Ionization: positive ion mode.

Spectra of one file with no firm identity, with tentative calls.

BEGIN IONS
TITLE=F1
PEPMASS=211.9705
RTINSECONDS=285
104.0495 74 C7H6N+
183.9758 190 C7H7BrN+ (loss of CO)
211.9707 999 precursor
END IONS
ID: The ion is C8H7BrNO+.
Chance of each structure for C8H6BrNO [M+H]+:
- 0.04 4-bromo-1,3-dihydroindol-2-one, O=C1Cc2c(Br)cccc2N1
- 0.04 5-Bromooxindole, O=C1Cc2cc(Br)ccc2N1
- 0.03 7-bromo-1,3-dihydroindol-2-one, O=C1Cc2cccc(Br)c2N1
- 0.89 none of these

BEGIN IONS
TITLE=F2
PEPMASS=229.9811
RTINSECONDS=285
176.1515 292
211.9706 999 C8H7BrNO+ (loss of H2O)
END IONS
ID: Ion C8H9BrNO2+, likely [M+H]+ of C8H8BrNO2; structure open. Likely class: Benzene and substituted derivatives.

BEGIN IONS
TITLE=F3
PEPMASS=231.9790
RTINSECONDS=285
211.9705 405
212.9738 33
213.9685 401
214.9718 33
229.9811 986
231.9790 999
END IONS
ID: Likely inorganic or metal-containing ion.

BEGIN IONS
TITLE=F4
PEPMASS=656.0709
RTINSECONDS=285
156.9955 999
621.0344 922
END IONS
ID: Likely inorganic or metal-containing ion. This scan alone may not settle the call.

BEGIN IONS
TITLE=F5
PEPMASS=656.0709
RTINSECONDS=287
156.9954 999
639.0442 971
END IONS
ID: Likely inorganic or metal-containing ion. This scan alone may not settle the call.

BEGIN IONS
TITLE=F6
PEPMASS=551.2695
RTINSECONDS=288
99.0441 999 C5H7O2+
347.1700 43 C16H27O8+
END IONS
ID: Tentative composition C25H43O13+.

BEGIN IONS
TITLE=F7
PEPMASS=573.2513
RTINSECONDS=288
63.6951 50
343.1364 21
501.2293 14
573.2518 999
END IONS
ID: Ion C25H42NaO13+, likely [M+Na]+ of C25H42O13; structure open.

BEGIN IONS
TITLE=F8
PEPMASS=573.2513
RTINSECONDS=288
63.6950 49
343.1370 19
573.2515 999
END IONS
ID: The ion is C25H42NaO13+. This scan alone may not settle the call.

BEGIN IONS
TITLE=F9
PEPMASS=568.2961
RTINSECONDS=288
99.0440 999 C5H7O2+
347.1698 22
END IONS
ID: Ion C25H46NO13+, likely [M+NH4]+ of C25H42O13; structure open.

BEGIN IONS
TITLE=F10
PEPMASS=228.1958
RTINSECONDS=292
95.0855 624 C7H11+
175.1481 570 C13H19+ (loss of 2 H2O + NH3)
228.1964 999 precursor
END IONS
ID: The ion is C13H26NO2+. This scan alone may not settle the call.

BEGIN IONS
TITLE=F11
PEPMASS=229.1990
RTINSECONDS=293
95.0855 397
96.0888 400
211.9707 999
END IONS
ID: The ion is C13H26NO2+. The selected precursor is its M+1 isotope peak.

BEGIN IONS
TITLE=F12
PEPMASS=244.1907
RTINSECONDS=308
72.0808 999 C4H10N+
118.0862 427 C5H12NO2+
END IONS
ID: Ion C13H26NO3+, likely [M+H]+ of C13H25NO3; structure open. Likely class: Carboxylic acids and derivatives.
Chance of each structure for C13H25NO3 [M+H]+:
- 0.43 2-(octanoylamino)pentanoic acid, CCCCCCCC(=O)NC(CCC)C(=O)O
- 0.11 Val-C8:0, CCCCCCCC(=O)NC(C(=O)O)C(C)C
- 0.46 none of these

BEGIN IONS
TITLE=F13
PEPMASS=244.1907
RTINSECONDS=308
57.0699 338 C4H9+
72.0808 999 C4H10N+
118.0863 425 C5H12NO2+
END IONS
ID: Ion C13H26NO3+, likely [M+H]+ of C13H25NO3; structure open. Likely class: Carboxylic acids and derivatives.
Chance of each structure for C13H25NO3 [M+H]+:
- 0.43 2-(octanoylamino)pentanoic acid, CCCCCCCC(=O)NC(CCC)C(=O)O
- 0.11 Val-C8:0, CCCCCCCC(=O)NC(C(=O)O)C(C)C
- 0.46 none of these

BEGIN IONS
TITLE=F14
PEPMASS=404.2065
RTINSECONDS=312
105.0698 999 C8H9+
121.0649 467 C8H9O+
387.1800 635 C22H27O6+ (loss of NH3)
END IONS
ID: Ion C22H30NO6+, likely [M+NH4]+ of C22H26O6; structure open.
Chance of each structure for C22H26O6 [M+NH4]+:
- 0.35 Cc1ccc(C2OC3COC(c4ccc(C)cc4)OC3C(C(O)CO)O2)cc1
- 0.05 Cc1ccc(C2OCC(C3OC(c4ccc(C)cc4)OC3C(O)CO)O2)cc1
- 0.04 Cc1ccc(C2OCC(C(O)C(O)C3COC(c4ccc(C)cc4)O3)O2)cc1
- 0.04 CC1(c2ccccc2)OC2COC(C)(c3ccccc3)OC2C(C(O)CO)O1
- 0.52 none of these

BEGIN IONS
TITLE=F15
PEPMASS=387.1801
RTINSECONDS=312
105.0699 999 C8H9+
119.0492 20
387.1801 99 precursor
END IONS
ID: The ion is C22H27O6+.
Chance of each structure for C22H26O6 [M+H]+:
- 0.35 Cc1ccc(C2OC3COC(c4ccc(C)cc4)OC3C(C(O)CO)O2)cc1
- 0.65 none of these

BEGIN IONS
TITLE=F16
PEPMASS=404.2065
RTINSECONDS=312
105.0699 999 C8H9+
121.0648 406 C8H9O+
387.1804 621 C22H27O6+ (loss of NH3)
END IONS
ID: Ion C22H30NO6+, likely [M+NH4]+ of C22H26O6; structure open.
Chance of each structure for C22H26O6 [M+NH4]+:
- 0.35 Cc1ccc(C2OC3COC(c4ccc(C)cc4)OC3C(C(O)CO)O2)cc1
- 0.05 Cc1ccc(C2OCC(C3OC(c4ccc(C)cc4)OC3C(O)CO)O2)cc1
- 0.04 Cc1ccc(C2OCC(C(O)C(O)C3COC(c4ccc(C)cc4)O3)O2)cc1
- 0.04 CC1(c2ccccc2)OC2COC(C)(c3ccccc3)OC2C(C(O)CO)O1
- 0.52 none of these
